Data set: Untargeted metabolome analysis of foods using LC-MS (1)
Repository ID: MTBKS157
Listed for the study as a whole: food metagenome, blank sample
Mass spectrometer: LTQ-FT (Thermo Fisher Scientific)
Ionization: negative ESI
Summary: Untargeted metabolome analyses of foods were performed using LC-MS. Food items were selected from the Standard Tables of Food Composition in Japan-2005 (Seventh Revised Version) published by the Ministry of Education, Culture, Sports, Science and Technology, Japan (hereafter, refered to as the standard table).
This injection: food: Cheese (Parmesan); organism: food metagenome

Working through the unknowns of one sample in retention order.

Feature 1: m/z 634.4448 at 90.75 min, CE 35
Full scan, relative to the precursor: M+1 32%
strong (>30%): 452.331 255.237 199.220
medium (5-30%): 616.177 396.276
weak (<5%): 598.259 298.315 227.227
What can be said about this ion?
Ion formula probably C33H65NO8P-. This scan alone may not settle the call. Some main peaks are unassigned, so the spectrum may be mixed.

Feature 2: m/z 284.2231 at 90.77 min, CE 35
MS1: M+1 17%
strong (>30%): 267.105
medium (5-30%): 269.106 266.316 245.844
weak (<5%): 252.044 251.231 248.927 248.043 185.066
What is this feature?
Ion formula probably C16H30NO3-. Some main peaks are unassigned, so the spectrum may be mixed.

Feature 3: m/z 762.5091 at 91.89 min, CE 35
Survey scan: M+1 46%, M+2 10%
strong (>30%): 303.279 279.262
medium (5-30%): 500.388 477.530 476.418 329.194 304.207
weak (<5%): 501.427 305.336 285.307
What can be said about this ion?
A weak lead: PE 38:6, C43H74NO8P, [M-H]-. This scan alone may not settle the call.
Peak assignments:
500.388 C28H55NO4P-

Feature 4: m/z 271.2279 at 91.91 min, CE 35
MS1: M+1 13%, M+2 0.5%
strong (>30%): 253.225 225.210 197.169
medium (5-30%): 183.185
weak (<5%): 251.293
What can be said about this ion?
Ion formula C16H31O3-; adduct and structure open. This scan alone may not settle the call. Some main peaks are unassigned, so the spectrum may be mixed.

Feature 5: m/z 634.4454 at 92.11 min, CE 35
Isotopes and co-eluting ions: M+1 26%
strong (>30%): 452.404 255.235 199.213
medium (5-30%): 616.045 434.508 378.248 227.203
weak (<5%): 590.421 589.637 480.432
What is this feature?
Ion formula probably C33H65NO8P-.
Peak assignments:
255.235 C16H31O2-
227.203 C14H27O2-

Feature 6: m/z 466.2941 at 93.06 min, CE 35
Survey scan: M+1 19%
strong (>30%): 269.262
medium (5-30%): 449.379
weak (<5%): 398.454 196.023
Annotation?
Ion formula probably C22H45NO7P-.

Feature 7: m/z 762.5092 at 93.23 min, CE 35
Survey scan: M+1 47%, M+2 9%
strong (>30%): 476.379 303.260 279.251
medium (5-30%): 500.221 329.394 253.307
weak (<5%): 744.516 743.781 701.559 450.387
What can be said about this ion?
Ion formula probably C43H73NO8P-. This scan alone may not settle the call. Some main peaks are unassigned, so the spectrum may be mixed.

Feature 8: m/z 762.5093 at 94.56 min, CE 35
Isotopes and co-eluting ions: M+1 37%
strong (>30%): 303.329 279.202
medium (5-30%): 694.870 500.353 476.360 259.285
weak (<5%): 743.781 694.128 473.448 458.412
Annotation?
A weak lead: PE 38:6, C43H74NO8P, [M-H]-.

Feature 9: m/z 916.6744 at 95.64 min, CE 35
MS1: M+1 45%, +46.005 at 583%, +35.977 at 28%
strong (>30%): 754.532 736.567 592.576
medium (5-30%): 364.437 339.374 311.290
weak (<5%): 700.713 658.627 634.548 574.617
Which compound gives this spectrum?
Likely the lipid Hex2Cer 38:1;O2 (C50H95NO13, [M-H]-).
Peak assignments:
754.532 C38H76NO13-

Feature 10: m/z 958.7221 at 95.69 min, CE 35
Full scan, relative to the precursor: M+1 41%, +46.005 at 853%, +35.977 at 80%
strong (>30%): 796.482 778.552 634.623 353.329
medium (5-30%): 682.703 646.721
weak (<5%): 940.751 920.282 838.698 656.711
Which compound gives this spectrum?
C53H100NO13-; most likely C53H101NO13 as [M-H]-. No structure assigned.
Peak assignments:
838.698 C46H96NO11-
682.703 C44H92NO3-
646.721 C45H92N-

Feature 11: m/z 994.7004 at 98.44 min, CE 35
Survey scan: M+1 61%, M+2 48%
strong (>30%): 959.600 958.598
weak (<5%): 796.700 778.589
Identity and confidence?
Ion formula probably C53H101ClNO13-. This ion alone may not settle the call. Some main peaks are unassigned, so the spectrum may be mixed.

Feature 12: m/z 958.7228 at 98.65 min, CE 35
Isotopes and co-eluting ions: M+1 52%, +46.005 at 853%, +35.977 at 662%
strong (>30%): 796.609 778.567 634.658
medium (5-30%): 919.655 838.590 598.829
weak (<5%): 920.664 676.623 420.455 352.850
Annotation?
A weak lead: Hex2Cer 41:1;O2, C53H101NO13, [M-H]-. This scan alone may not settle the call.
Peak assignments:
778.567 C41H80NO12-

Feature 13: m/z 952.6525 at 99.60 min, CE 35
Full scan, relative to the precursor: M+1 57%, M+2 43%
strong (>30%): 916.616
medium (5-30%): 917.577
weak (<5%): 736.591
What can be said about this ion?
Ion formula probably C50H95ClNO13-. This ion alone may not settle the call. Some main peaks are unassigned, so the spectrum may be mixed.

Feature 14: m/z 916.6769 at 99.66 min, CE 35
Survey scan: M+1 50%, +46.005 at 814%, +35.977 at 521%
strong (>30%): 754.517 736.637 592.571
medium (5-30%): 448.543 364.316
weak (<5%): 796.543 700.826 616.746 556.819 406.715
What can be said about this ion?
C50H94NO13-; most likely C50H95NO13 as [M-H]-. No structure assigned.
Peak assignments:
592.571 C38H74NO3-

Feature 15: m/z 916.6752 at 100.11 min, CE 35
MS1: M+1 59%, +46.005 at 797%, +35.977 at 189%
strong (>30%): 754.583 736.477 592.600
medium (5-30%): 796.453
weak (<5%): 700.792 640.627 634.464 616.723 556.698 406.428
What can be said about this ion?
Ion formula probably C50H94NO13-. This scan alone may not settle the call.
Peak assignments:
754.583 C43H80NO9-
592.600 C39H78NO2-

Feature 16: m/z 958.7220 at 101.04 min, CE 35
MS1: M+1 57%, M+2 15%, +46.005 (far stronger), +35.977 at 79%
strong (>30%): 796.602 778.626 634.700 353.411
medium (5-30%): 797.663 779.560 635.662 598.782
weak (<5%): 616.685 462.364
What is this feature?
A weak lead: Hex2Cer 41:1;O2, C53H101NO13, [M-H]-. This scan alone may not settle the call.
Peak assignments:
797.663 C51H89O6-
796.602 C45H82NO10-
779.560 C41H79O13-
778.626 C46H84NO8-

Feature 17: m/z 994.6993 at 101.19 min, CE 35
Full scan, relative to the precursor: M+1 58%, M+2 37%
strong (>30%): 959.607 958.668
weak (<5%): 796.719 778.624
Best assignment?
A weak lead: Hex2Cer 41:1;O2, C53H101NO13, [M+Cl]-. This ion alone may not settle the call.
Peak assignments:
958.668 C53H97ClNO11-

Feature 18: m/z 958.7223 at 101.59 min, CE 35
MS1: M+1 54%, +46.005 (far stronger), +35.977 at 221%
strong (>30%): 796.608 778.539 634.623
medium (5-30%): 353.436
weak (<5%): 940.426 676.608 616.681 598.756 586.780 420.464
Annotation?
Ion formula probably C53H100NO13-.
Peak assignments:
778.539 C40H76NO13-

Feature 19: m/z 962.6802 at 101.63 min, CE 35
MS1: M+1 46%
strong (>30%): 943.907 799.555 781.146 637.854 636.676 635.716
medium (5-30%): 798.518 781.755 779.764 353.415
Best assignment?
Ion formula probably C51H96NO15-.

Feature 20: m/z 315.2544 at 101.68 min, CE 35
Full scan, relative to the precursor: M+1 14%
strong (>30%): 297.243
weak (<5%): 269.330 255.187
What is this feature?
C18H35O4-; most likely C18H36O4 as [M-H]-. No structure assigned.
Peak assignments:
297.243 C18H33O3-
Structure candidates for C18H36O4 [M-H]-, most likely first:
0.26 9,10-Dihydroxystearic acid, CCCCCCCCC(O)C(O)CCCCCCCC(=O)O
0.08 9,18-dihydroxyoctadecanoic acid, O=C(O)CCCCCCCC(O)CCCCCCCCCO
0.07 10,18-dihydroxyoctadecanoic acid, O=C(O)CCCCCCCCC(O)CCCCCCCCO
0.04 12,18-dihydroxyoctadecanoate, O=C(O)CCCCCCCCCCC(O)CCCCCCO
0.55 none of these

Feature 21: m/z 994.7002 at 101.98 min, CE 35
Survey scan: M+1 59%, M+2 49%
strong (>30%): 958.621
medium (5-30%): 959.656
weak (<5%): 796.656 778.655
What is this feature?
Ion formula probably C53H101ClNO13-. This ion alone may not settle the call. Some main peaks are unassigned, so the spectrum may be mixed.

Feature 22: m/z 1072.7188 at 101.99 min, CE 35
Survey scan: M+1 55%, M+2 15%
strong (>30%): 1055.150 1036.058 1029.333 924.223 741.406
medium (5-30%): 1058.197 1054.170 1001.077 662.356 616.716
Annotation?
Ion formula probably C55H101F3NO15-. This ion alone may not settle the call. Some main peaks are unassigned, so the spectrum may be mixed.

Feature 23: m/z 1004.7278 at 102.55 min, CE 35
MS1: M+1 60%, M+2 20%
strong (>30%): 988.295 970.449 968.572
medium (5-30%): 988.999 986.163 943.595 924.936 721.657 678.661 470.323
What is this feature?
Ion formula probably C54H102NO15-. Some main peaks are unassigned, so the spectrum may be mixed.

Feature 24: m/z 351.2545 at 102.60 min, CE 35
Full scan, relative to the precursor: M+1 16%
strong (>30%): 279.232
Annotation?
Ion formula probably C21H35O4-.
Peak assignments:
279.232 C18H31O2-

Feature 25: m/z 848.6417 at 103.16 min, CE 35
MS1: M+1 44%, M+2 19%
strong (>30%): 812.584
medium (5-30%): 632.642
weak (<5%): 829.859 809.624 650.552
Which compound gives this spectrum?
Ion formula probably C46H91NO10P-. Some main peaks are unassigned, so the spectrum may be mixed.

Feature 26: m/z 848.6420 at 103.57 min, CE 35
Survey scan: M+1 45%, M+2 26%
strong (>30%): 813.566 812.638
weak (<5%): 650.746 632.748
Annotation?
Ion formula probably C46H91NO10P-.

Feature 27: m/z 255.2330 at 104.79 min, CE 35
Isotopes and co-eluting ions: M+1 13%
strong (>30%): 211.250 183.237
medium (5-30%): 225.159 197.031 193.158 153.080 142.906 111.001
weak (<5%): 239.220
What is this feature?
Ion formula probably C16H31O2-. Some main peaks are unassigned, so the spectrum may be mixed.

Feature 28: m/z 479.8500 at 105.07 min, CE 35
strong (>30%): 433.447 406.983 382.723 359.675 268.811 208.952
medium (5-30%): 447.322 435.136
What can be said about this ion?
Likely inorganic or metal-containing ion. The spectrum may be mixed.

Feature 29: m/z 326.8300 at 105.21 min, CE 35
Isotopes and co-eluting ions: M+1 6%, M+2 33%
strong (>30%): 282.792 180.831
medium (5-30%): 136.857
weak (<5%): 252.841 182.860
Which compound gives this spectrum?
Likely inorganic or metal-containing ion.

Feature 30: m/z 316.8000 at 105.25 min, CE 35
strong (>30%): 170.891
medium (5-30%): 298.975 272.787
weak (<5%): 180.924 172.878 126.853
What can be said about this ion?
Likely inorganic or metal-containing ion.

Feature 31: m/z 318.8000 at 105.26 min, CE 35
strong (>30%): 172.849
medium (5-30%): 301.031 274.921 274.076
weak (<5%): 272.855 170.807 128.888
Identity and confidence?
Likely inorganic or metal-containing ion.

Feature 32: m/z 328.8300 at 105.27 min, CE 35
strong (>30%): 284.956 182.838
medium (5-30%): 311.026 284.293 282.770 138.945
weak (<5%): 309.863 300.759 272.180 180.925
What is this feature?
Likely inorganic or metal-containing ion.

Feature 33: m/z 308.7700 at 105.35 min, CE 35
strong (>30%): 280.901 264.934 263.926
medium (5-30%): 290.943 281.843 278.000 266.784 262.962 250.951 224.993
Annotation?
Likely inorganic or metal-containing ion.

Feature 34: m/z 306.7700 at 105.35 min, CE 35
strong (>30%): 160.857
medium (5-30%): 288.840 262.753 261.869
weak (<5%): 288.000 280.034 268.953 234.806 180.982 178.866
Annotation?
Likely inorganic or metal-containing ion.
